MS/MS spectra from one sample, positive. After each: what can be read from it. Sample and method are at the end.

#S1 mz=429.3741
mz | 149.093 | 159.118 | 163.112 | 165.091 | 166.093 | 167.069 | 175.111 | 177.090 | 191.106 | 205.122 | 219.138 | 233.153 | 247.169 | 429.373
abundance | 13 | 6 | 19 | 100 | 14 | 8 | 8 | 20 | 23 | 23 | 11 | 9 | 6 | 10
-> Best ion formula, uncertain: C29H49O2+. This scan alone may not settle the call. Estimated probability 0.83. It comes off at 9.8 min.
Fragment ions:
  429.373: C29H49O2+ precursor
  247.169: C16H23O2+
  233.153: C15H21O2+
  219.138: C14H19O2+
  205.122: C13H17O2+
  191.106: C12H15O2+
  177.090: C11H13O2+
  175.111: C12H15O+
  165.091: C10H13O2+
  163.112: C11H15O+

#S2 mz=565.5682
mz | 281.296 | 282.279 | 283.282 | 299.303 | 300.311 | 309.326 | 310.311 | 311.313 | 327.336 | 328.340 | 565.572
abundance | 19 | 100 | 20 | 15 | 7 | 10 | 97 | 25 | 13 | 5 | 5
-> Likely N-[2-(hexadecanoylamino)ethyl]octadecanamide, CCCCCCCCCCCCCCCCCC(=O)NCCNC(=O)CCCCCCCCCCCCCCC or a close isomer (C36H72N2O2, [M+H]+). Likely class: Fatty Acyls. Estimated probability 0.73. It comes off at 9.3 min.
Possible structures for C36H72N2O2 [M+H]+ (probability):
  N-[2-(hexadecanoylamino)ethyl]octadecanamide, CCCCCCCCCCCCCCCCCC(=O)NCCNC(=O)CCCCCCCCCCCCCCC, p=73%
  not listed, p=27%
Fragment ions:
  327.336: C20H43N2O+
  310.311: C20H40NO+
  309.326: C20H41N2+
  299.303: C18H39N2O+
  282.279: C18H36NO+
  281.296: C18H37N2+

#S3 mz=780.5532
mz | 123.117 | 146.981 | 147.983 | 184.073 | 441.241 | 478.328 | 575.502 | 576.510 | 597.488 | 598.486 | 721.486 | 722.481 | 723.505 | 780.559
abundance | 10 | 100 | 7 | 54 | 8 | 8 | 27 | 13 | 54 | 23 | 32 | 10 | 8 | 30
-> Best ion formula, uncertain: C44H79NO8P+. Likely class: Glycerophospholipids. Estimated probability 0.58. It comes off at 10.9 min.
Fragment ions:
  575.502: C37H67O4+
  478.328: C24H49NO6P+
  123.117: C9H15+

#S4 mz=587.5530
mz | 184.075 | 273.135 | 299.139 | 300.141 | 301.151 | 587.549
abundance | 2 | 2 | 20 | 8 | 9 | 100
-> The ion is C36H72N2NaO2+. Another ion of the same compound would help confirm this. It comes off at 9.3 min.

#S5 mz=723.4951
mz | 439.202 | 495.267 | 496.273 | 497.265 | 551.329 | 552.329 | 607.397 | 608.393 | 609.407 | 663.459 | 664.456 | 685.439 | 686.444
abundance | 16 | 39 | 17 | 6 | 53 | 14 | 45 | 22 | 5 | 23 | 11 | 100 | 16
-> Best ion formula, uncertain: C39H73NaO8P+. Another ion of the same compound would help confirm this. Some main peaks are unassigned, so the spectrum may be mixed. It comes off at 10.6 min.

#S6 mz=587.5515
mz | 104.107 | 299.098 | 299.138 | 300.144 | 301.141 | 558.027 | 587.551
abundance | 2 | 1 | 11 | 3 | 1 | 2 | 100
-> The ion is C36H72N2NaO2+. Another ion of the same compound would help confirm this. It comes off at 9.3 min.

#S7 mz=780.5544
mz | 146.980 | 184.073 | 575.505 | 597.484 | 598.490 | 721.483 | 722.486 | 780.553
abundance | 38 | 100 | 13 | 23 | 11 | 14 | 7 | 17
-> Best ion formula, uncertain: C42H80NNaO8P+. Likely class: Glycerophospholipids. Estimated probability 0.62. It comes off at 10.3 min.
Fragment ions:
  780.553: C42H80NNaO8P+ precursor
  146.980: C2H5NaO4P+

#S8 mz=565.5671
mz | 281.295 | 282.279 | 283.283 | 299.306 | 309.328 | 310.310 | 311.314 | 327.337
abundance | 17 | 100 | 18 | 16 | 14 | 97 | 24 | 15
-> Likely N-[2-(hexadecanoylamino)ethyl]octadecanamide, CCCCCCCCCCCCCCCCCC(=O)NCCNC(=O)CCCCCCCCCCCCCCC or a close isomer (C36H72N2O2, [M+H]+). Likely class: Fatty Acyls. Estimated probability 0.73. It comes off at 9.4 min.
Possible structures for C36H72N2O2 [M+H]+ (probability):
  N-[2-(hexadecanoylamino)ethyl]octadecanamide, CCCCCCCCCCCCCCCCCC(=O)NCCNC(=O)CCCCCCCCCCCCCCC, p=73%
  not listed, p=27%
Fragment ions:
  327.337: C20H43N2O+
  310.310: C20H40NO+
  309.328: C20H41N2+
  299.306: C18H39N2O+
  282.279: C18H36NO+
  281.295: C18H37N2+

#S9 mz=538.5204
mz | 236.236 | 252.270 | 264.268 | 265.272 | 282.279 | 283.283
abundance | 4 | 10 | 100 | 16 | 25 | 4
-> A weak lead: Cer 34:1;O2, C34H67NO3, [M+H]+. This scan alone may not settle the call. Estimated probability 0.60. It comes off at 10.4 min.
Fragment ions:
  282.279: C18H36NO+
  264.268: C18H34N+
  252.270: C17H34N+
  236.236: C16H30N+

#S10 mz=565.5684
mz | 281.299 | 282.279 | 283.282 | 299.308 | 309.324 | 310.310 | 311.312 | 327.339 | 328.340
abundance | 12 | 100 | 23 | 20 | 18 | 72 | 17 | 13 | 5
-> Likely N-[2-(hexadecanoylamino)ethyl]octadecanamide, CCCCCCCCCCCCCCCCCC(=O)NCCNC(=O)CCCCCCCCCCCCCCC or a close isomer (C36H72N2O2, [M+H]+). Likely class: Fatty Acyls. Estimated probability 0.73. It comes off at 9.3 min.
Possible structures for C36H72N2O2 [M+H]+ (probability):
  N-[2-(hexadecanoylamino)ethyl]octadecanamide, CCCCCCCCCCCCCCCCCC(=O)NCCNC(=O)CCCCCCCCCCCCCCC, p=73%
  not listed, p=27%
Fragment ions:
  327.339: C20H43N2O+
  310.310: C20H40NO+
  309.324: C20H41N2+
  282.279: C18H36NO+

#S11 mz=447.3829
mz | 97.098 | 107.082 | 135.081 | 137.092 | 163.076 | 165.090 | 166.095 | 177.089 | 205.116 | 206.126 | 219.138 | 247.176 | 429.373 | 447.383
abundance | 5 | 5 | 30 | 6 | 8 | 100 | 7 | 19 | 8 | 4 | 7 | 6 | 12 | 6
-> Likely formula C29H50O3 ([M+H]+, ion C29H51O3+). Likely class: Prenol lipids. Estimated probability 0.83. It comes off at 9.9 min.
Possible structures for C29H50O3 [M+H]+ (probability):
  Tocopherylquinone, CC1=C(C)C(=O)C(CCC(C)(O)CCCC(C)CCCC(C)CCCC(C)C)=C(C)C1=O, p=50%
  CC1=C(C)C(=O)C2(CCC(C)CCCC(C)CCCC(C)CCCC(C)C)OC2(C)C1=O, p=6%
  CC1=C(C)C2=C(CCC(C)(CCCC(C)CCCC(C)CCCC(C)C)O2)C(C)(O)C1=O, p=6%
  Cc1c(O)c(C)c2c(c1CO)OC(C)(CCCC(C)CCCC(C)CCCC(C)C)CC2, p=5%
  CC1=C(C)C(C)(O)C(=O)C2=C1OC(C)(CCCC(C)CCCC(C)CCCC(C)C)CC2, p=4%
  not listed, p=29%
Fragment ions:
  447.383: C29H51O3+ precursor
  429.373: C29H49O2+ (loss of H2O)
  219.138: C14H19O2+
  177.089: C11H13O2+
  165.090: C10H13O2+
  163.076: C10H11O2+
  135.081: C9H11O+

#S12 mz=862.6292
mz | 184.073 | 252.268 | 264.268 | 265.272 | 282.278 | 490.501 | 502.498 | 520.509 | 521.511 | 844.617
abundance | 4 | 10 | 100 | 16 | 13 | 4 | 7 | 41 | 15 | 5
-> Probably Hex2Cer 34:1;O2, C46H87NO13, as [M+H]+. Estimated probability 0.71. It comes off at 9.3 min.
Fragment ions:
  844.617: C46H86NO12+ (loss of H2O)
  520.509: C34H66NO2+
  502.498: C34H64NO+
  490.501: C33H64NO+
  282.278: C18H36NO+
  264.268: C18H34N+
  252.268: C17H34N+
  184.073: C12H10NO+

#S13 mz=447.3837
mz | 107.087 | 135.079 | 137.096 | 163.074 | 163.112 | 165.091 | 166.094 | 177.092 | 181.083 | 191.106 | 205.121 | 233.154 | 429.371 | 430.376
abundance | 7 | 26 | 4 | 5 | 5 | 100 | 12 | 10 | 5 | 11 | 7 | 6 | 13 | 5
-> Likely formula C29H50O3 ([M+H]+, ion C29H51O3+). Likely class: Prenol lipids. Estimated probability 0.84. It comes off at 9.9 min.
Possible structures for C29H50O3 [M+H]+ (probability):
  Tocopherylquinone, CC1=C(C)C(=O)C(CCC(C)(O)CCCC(C)CCCC(C)CCCC(C)C)=C(C)C1=O, p=50%
  CC1=C(C)C(=O)C2(CCC(C)CCCC(C)CCCC(C)CCCC(C)C)OC2(C)C1=O, p=6%
  CC1=C(C)C2=C(CCC(C)(CCCC(C)CCCC(C)CCCC(C)C)O2)C(C)(O)C1=O, p=6%
  Cc1c(O)c(C)c2c(c1CO)OC(C)(CCCC(C)CCCC(C)CCCC(C)C)CC2, p=5%
  CC1=C(C)C(C)(O)C(=O)C2=C1OC(C)(CCCC(C)CCCC(C)CCCC(C)C)CC2, p=4%
  not listed, p=29%
Fragment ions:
  429.371: C29H49O2+ (loss of H2O)
  233.154: C15H21O2+
  205.121: C13H17O2+
  191.106: C12H15O2+
  181.083: C10H13O3+
  165.091: C10H13O2+
  163.112: C11H15O+
  163.074: C10H11O2+
  137.096: C9H13O+
  135.079: C9H11O+
  107.087: C8H11+

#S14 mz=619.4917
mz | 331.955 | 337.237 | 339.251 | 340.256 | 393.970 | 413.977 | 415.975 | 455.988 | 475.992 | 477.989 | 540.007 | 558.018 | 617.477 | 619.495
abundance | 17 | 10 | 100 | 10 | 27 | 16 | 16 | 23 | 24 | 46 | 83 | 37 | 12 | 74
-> Best ion formula, uncertain: C36H68NaO6+. Another ion of the same compound would help confirm this. Some main peaks are unassigned, so the spectrum may be mixed. It comes off at 9.1 min.

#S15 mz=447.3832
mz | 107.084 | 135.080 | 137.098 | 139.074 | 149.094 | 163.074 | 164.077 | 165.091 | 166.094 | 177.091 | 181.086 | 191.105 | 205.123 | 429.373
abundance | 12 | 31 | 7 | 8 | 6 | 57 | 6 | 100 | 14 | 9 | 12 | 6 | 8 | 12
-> Likely formula C29H50O3 ([M+H]+, ion C29H51O3+). Likely class: Prenol lipids. Estimated probability 0.85. It comes off at 10.1 min.
Possible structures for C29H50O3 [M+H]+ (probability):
  Tocopherylquinone, CC1=C(C)C(=O)C(CCC(C)(O)CCCC(C)CCCC(C)CCCC(C)C)=C(C)C1=O, p=50%
  CC1=C(C)C(=O)C2(CCC(C)CCCC(C)CCCC(C)CCCC(C)C)OC2(C)C1=O, p=6%
  CC1=C(C)C2=C(CCC(C)(CCCC(C)CCCC(C)CCCC(C)C)O2)C(C)(O)C1=O, p=6%
  Cc1c(O)c(C)c2c(c1CO)OC(C)(CCCC(C)CCCC(C)CCCC(C)C)CC2, p=5%
  CC1=C(C)C(C)(O)C(=O)C2=C1OC(C)(CCCC(C)CCCC(C)CCCC(C)C)CC2, p=4%
  not listed, p=29%
Fragment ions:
  429.373: C29H49O2+ (loss of H2O)
  205.123: C13H17O2+
  191.105: C12H15O2+
  181.086: C10H13O3+
  177.091: C11H13O2+
  165.091: C10H13O2+
  163.074: C10H11O2+
  149.094: C10H13O+
  139.074: C8H11O2+
  135.080: C9H11O+
  107.084: C8H11+

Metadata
Source: Homo sapiens
Mass spectrometer: maXis
Material: plasma
Dataset: S aureus infection biomarkers
Repository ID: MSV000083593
